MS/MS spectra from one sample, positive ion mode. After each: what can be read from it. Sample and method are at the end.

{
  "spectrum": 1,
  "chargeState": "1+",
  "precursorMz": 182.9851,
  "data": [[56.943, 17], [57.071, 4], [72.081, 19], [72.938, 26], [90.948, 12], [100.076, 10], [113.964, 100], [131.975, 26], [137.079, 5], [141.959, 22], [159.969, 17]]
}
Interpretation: Likely inorganic or metal-containing ion. RT = 0.6 min

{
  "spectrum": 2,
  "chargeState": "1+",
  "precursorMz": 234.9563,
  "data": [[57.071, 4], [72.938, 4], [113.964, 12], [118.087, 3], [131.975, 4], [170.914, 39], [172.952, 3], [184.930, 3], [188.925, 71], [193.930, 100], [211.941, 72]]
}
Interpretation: Likely inorganic or metal-containing ion. RT = 0.6 min

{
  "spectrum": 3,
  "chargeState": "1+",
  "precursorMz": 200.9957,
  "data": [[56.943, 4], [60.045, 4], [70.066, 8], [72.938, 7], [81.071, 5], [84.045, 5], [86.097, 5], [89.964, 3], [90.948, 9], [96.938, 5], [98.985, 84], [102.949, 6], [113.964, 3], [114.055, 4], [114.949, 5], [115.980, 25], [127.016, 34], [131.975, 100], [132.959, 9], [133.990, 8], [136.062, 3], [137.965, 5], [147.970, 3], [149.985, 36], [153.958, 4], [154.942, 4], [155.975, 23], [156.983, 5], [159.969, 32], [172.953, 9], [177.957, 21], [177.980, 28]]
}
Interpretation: Likely inorganic or metal-containing ion. RT = 0.6 min

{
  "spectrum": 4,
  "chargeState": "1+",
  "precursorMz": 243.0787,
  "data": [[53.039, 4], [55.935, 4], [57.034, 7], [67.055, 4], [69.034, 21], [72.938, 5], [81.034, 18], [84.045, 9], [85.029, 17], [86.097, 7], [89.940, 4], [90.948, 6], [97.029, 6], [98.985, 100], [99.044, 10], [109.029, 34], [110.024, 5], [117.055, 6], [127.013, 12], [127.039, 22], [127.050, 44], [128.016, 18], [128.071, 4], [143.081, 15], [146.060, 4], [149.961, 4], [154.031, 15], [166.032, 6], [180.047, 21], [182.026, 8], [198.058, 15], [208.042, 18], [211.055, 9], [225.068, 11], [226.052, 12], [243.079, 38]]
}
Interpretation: Probably not a sample metabolite as such: iron adduct ion, FeC9H19N2O2+. This scan alone may not settle the call. RT = 0.6 min

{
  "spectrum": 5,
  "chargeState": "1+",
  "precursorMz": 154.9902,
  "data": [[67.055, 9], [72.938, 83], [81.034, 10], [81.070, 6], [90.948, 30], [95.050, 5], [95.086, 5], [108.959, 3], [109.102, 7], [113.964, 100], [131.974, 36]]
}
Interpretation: Likely inorganic or metal-containing ion. RT = 0.6 min

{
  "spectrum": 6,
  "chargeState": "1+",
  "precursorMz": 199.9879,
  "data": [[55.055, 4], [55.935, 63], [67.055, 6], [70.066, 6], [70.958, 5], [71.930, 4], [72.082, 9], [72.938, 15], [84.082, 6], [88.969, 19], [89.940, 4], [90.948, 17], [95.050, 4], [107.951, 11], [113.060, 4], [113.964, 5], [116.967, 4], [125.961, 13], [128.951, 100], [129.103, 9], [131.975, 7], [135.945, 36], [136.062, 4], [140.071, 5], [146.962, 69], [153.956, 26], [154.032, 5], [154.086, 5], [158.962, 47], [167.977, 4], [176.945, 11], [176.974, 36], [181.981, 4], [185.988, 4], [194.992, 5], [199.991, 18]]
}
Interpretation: Likely inorganic or metal-containing ion. RT = 0.6 min

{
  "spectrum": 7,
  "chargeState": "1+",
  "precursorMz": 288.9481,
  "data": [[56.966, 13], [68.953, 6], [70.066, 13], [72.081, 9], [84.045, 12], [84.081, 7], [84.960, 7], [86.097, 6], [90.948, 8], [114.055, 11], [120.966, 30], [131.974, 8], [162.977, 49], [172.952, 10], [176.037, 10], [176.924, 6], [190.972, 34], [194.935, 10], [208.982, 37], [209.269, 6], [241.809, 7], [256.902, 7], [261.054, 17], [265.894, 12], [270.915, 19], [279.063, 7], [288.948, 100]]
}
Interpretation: Mass differences fit H3PO4 to 190.972. Low-mass fragments fit 86.097 C5H12N+, 84.081 C5H10N+, 84.045 C4H6NO+, 72.081 C4H10N+, 70.066 C4H8N+. RT = 0.6 min

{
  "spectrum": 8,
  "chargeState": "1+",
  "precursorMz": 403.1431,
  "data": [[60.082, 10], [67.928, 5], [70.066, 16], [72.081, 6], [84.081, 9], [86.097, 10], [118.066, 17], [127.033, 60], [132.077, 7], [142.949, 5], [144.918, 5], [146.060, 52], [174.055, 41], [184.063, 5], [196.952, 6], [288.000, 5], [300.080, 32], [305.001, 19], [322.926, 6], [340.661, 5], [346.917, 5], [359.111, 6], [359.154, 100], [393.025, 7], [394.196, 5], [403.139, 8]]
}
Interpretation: Tentative formulas, best first: C19H23N4O4S+ (score 0.52, explains 76%). If right, neutral C19H22N4O4S, [M+H]+. Under C19H23N4O4S+: assigned ions: 359.154 C18H23N4O2S+, 300.080 C15H14N3O2S+, 174.055 C10H8NO2+, 146.060 C9H8NO+, 132.077 C4H10N3O2+, 127.033 C5H7N2S+, 118.066 C8H8N+, 86.097 C5H12N+, 84.081 C5H10N+, 72.081 C4H10N+, 70.066 C4H8N+, 60.082 C3H10N+. RT = 0.6 min

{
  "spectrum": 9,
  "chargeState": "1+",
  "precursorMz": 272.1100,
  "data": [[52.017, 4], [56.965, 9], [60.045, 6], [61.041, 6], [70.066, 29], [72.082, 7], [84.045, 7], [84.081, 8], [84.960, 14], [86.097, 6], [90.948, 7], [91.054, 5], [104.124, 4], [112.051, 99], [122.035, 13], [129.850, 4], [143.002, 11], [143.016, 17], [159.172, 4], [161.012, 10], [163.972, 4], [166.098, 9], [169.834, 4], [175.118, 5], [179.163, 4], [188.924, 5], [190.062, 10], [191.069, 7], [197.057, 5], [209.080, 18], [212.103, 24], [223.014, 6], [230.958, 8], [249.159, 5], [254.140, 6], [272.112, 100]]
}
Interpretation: Best ion formula, uncertain: C10H19NNaO6+. This ion alone may not settle the call. RT = 0.6 min

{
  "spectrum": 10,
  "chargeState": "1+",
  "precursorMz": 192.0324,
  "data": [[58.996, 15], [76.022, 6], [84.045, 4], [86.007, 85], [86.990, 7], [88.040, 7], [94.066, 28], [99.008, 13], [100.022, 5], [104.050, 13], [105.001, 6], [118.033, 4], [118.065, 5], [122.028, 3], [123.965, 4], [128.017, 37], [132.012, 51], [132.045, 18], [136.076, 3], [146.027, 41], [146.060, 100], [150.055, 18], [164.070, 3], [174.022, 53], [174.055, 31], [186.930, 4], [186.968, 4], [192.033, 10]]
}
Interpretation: C6H10NO4S+; most likely C6H9NO4S as [M+H]+. No structure assigned. Likely class: Carboxylic acids and derivatives. RT = 0.6 min.
Possible structures for C6H9NO4S [M+H]+ (probability): 2-(carboxymethyl)-1,3-thiazolidine-4-carboxylic acid, O=C(O)CC1NC(C(=O)O)CS1 0.19; 2-methyl-1,3-thiazolidine-2,4-dicarboxylic acid, CC1(C(=O)O)NC(C(=O)O)CS1 0.03; none of these 0.78
Peak formulas, by exact mass: 192.033 = precursor; 174.022 = C6H8NO3S+; 146.027 = C5H8NO2S+; 132.012 = C4H6NO2S+; 128.017 = C5H6NOS+; 105.001 = C3H5O2S+; 100.022 = C4H6NS+; 99.008 = C4H3O3+; 94.066 = C6H8N+; 88.040 = C3H6NO2+; 86.990 = C3H3OS+; 86.007 = C3H4NS+; 84.045 = C4H6NO+; 76.022 = C2H6NS+; 58.996 = C2H3S+

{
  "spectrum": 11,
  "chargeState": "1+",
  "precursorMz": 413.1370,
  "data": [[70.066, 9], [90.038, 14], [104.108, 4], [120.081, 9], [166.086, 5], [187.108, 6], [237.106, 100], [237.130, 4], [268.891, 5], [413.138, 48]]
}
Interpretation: C18H25N2O7S+; most likely C18H24N2O7S as [M+H]+. No structure assigned. Likely class: Organooxygen compounds. RT = 0.6 min.
Possible structures for C18H24N2O7S [M+H]+ (probability): Cc1cc(OC2OC(C(=O)O)C(O)C(O)C2O)cc(C)c1NC1=NCCCS1 0.28; Cc1ccc(OC2OC(C(=O)O)C(O)C(O)C2O)c(C)c1NC1=NCCCS1 0.26; none of these 0.46
Peak formulas, by exact mass: 413.138 = precursor; 237.106 = C12H17N2OS+; 187.108 = C8H15N2O3+; 120.081 = C8H10N+; 104.108 = C5H14NO+; 90.038 = C3H8NS+; 70.066 = C4H8N+

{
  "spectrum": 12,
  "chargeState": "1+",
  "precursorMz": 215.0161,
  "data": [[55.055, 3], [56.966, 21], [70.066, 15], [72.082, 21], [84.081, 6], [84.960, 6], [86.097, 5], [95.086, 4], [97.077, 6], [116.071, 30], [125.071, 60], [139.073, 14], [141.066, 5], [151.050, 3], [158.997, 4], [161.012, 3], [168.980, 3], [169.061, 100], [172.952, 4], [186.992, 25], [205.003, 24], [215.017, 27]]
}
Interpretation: No annotation. RT = 0.7 min

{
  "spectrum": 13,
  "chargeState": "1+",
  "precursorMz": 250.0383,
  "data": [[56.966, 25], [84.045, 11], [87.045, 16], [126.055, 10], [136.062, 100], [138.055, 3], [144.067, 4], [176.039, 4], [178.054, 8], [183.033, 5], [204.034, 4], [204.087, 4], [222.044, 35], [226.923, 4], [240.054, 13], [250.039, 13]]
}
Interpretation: Best ion formula, uncertain: C8H12NO6S+. The call may need more than this one scan. Much of the strong signal is not assigned to this ion. RT = 0.7 min

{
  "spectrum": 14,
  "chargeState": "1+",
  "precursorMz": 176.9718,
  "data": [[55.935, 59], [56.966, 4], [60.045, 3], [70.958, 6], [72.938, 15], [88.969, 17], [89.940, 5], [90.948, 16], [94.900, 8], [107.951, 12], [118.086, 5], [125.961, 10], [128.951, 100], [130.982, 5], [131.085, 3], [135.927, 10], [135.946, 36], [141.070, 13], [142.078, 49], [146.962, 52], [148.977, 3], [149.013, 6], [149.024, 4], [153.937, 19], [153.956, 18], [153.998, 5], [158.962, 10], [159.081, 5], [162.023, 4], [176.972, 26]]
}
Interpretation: Likely inorganic or metal-containing ion. RT = 0.7 min

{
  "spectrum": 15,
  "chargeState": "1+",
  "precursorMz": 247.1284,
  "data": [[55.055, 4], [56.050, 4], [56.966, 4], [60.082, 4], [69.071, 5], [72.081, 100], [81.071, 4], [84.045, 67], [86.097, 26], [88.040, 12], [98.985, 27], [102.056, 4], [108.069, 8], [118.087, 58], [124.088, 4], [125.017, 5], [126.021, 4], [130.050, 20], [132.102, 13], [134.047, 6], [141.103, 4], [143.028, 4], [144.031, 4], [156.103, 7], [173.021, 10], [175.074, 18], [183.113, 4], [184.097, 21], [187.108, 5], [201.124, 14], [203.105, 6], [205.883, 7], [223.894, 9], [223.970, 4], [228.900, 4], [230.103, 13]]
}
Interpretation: Tentatively gamma-glutamylvaline, CC(C)C(NC(=O)CCC(N)C(=O)O)C(=O)O (C10H18N2O5, [M+H]+). Likely class: Carboxylic acids and derivatives. RT = 0.7 min.
Possible structures for C10H18N2O5 [M+H]+ (probability): gamma-glutamylvaline, CC(C)C(NC(=O)CCC(N)C(=O)O)C(=O)O 0.50; 2-amino-5-[[(1S)-1-carboxybutyl]amino]-5-oxopentanoic acid, CCCC(NC(=O)CCC(N)C(=O)O)C(=O)O 0.05; H-glu-val-oh, CC(C)C(NC(=O)C(N)CCC(=O)O)C(=O)O 0.03; none of these 0.42
Peak formulas, by exact mass: 230.103 = C10H16NO5+; 201.124 = C9H17N2O3+; 187.108 = C8H15N2O3+; 184.097 = C9H14NO3+; 156.103 = C8H14NO2+; 144.031 = C5H6NO4+; 141.103 = C7H13N2O+; 132.102 = C6H14NO2+; 130.050 = C5H8NO3+; 118.087 = C5H12NO2+; 102.056 = C4H8NO2+; 88.040 = C3H6NO2+; 86.097 = C5H12N+; 84.045 = C4H6NO+; 72.081 = C4H10N+; 69.071 = C5H9+; 60.082 = C3H10N+; 55.055 = C4H7+

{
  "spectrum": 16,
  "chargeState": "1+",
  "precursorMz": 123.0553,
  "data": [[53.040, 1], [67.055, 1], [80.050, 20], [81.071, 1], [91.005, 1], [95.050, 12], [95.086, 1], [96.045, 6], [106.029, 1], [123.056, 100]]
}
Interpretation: [M+H]+ of C6H6N2O; a weak lead is Nicotinamide, NC(=O)c1cccnc1 or something close to it. Likely class: Pyridines and derivatives. RT = 0.7 min.
Possible structures for C6H6N2O [M+H]+ (probability): Nicotinamide, NC(=O)c1cccnc1 0.48; none of these 0.52
Peak formulas, by exact mass: 123.056 = precursor; 106.029 = C6H4NO+; 96.045 = C5H6NO+; 80.050 = C5H6N+; 67.055 = C5H7+

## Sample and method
Species: Mus musculus
Mass spectrometer: Q Exactive Plus
This injection: health: influenza; extract: methanol-water then dichloromethane-methanol; method: C8 reverse phase, positive polarity, ddMS2, Q Exactive Plus; latitude and longitude as deposited: 35.19 N, 97.44 W; treatment: influenza A virus infection; material: lung tissue
Project: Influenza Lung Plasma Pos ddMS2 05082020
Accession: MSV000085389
